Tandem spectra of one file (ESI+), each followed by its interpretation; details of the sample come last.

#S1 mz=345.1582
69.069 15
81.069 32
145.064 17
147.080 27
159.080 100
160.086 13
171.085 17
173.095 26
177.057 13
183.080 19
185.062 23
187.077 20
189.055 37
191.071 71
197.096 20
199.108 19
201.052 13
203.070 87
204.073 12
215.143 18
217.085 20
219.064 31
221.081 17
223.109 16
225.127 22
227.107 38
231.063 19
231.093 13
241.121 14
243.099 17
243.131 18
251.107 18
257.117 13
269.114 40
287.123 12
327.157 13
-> Reads as calcium adduct ion (CaC10H29N2O8+). RT = 10.1 min

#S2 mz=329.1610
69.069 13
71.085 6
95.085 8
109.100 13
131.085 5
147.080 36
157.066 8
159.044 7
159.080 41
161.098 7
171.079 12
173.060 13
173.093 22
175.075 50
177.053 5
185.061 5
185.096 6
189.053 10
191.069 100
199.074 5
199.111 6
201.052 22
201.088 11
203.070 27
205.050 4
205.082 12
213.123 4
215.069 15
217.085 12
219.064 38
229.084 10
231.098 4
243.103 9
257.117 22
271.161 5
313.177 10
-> Reads as calcium adduct ion (CaC15H29O5+). RT = 13.9 min

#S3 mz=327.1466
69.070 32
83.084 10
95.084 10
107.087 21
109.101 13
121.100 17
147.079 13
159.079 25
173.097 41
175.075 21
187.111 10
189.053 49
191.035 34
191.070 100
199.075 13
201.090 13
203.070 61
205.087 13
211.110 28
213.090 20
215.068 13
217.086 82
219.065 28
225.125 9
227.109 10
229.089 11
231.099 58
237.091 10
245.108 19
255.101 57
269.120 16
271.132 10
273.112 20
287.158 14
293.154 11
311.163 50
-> Reads as calcium adduct ion (CaC18H25NO2+). RT = 9.7 min

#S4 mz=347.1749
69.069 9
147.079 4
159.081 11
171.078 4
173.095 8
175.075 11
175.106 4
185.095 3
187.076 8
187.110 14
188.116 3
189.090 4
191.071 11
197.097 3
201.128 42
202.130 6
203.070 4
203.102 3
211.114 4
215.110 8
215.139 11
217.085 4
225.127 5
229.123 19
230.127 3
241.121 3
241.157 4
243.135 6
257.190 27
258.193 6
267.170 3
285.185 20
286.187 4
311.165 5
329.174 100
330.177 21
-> Reads as calcium adduct ion (CaC18H29NO3+). RT = 7.5 min

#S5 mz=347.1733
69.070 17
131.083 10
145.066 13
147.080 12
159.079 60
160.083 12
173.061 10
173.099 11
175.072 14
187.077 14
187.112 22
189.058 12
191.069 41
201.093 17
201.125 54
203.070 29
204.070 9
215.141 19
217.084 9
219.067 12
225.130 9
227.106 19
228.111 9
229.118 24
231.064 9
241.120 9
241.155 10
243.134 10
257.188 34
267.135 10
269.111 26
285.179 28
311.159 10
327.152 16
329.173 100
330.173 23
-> Reads as calcium adduct ion (CaC15H31O6+). RT = 10.3 min

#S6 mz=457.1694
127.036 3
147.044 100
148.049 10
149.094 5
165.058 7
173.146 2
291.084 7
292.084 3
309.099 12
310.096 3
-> Likely formula C21H28O11 ([M+H]+, ion C21H29O11+). RT = 5.6 min.
Annotated peaks: 147.044 C9H7O2+ | 291.084 C15H15O6+ | 309.099 C15H17O7+

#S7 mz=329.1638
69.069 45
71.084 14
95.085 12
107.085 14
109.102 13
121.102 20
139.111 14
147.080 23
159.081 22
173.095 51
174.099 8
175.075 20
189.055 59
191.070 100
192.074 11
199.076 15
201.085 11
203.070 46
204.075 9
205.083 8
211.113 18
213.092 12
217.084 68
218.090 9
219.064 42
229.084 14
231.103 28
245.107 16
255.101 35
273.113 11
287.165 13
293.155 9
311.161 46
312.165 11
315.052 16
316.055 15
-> Likely metal adduct ion. RT = 9.5 min

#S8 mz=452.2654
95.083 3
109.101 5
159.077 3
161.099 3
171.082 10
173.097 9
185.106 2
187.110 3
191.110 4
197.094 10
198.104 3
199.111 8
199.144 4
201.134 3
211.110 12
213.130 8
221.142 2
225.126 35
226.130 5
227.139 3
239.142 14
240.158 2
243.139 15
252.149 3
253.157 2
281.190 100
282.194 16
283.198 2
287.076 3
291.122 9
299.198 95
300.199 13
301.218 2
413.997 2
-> Best ion formula, uncertain: C24H38NO7+. RT = 11.1 min.
Annotated peaks: 109.101 C8H13+ | 171.082 C12H11O+ | 173.097 C12H13O+ | 197.094 C14H13O+ | 199.111 C14H15O+ | 211.110 C15H15O+ | 225.126 C16H17O+ | 239.142 C17H19O+ | 243.139 C16H19O2+ | 291.122 C16H19O5+ | 299.198 C20H27O2+

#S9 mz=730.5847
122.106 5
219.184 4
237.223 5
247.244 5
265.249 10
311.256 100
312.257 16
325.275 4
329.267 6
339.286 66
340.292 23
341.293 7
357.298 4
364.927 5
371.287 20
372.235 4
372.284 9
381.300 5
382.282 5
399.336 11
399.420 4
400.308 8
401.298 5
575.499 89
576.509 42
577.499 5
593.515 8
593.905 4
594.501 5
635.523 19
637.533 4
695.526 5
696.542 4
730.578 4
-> Best ion formula, uncertain: C41H80NO9+. RT = 21.7 min.
Annotated peaks: 237.223 C16H29O+ | 247.244 C18H31+ | 311.256 C19H35O3+ | 329.267 C19H37O4+ | 339.286 C21H39O3+ | 357.298 C21H41O4+ | 381.300 C23H41O4+ | 382.282 C18H40NO7+ | 400.308 C22H42NO5+ | 577.499 C33H69O7+ | 593.515 C37H69O5+ | 635.523 C39H71O6+ loss of C2H9NO3 | 637.533 C39H73O6+ loss of C2H7NO3 | 730.578 precursor

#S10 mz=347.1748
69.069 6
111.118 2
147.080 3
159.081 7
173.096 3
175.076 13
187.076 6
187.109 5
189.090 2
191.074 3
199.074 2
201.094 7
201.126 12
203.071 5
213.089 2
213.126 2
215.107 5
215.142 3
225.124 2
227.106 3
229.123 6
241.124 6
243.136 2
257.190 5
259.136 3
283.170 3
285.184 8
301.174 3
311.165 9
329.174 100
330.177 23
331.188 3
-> Reads as calcium adduct ion (CaC13H32O6Na+). RT = 8.0 min

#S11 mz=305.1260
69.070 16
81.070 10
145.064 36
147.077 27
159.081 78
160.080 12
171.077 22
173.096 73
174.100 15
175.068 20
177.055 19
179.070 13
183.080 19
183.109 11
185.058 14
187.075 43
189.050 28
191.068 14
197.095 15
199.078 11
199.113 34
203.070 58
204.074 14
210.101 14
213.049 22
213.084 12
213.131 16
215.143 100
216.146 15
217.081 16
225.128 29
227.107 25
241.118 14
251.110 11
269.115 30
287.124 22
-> Reads as calcium adduct ion (CaC12H25O6+). RT = 10.3 min

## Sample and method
Source: Eremophila glabra
Instrument: micrOTOF-Q II
Material: leaf extract
Setting: eremean
Phylogenetic clade: h14
Dataset: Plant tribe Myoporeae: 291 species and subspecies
